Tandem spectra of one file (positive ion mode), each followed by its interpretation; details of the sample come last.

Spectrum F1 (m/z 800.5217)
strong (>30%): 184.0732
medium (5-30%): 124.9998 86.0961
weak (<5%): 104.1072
Tentative composition C44H76NNaO8P+. Likely class: Glycerophospholipids. It comes off at 21.5 min.
Fragment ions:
- m/z 86.0961 C5H12N+

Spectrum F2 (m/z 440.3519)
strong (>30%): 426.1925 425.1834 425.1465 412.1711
Composition C29H46NO2+; not identified further. A better scan would help confirm this. It comes off at 21.6 min.

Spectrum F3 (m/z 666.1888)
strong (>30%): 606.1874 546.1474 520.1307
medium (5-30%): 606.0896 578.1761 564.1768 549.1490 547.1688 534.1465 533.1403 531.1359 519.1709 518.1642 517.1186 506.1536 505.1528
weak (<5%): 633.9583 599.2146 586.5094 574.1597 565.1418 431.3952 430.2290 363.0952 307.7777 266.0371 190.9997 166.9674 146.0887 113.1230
Precursor loses C5H8O4 to 534.1465, C6H10O4 to 520.1307. Tentative formulas, best first: C23H40NO19S+, score 0.29. It comes off at 21.7 min.

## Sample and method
Source given for the study: environmental samples
Mass spectrometer: Q Exactive
Preparation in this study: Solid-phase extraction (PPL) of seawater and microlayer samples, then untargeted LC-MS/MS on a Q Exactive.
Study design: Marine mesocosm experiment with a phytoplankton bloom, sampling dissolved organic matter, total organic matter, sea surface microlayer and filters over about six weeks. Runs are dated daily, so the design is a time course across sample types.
Extract: solid-phase extraction (PPL)
Material: total organic matter
Setting: seaspray mesocosm
Study: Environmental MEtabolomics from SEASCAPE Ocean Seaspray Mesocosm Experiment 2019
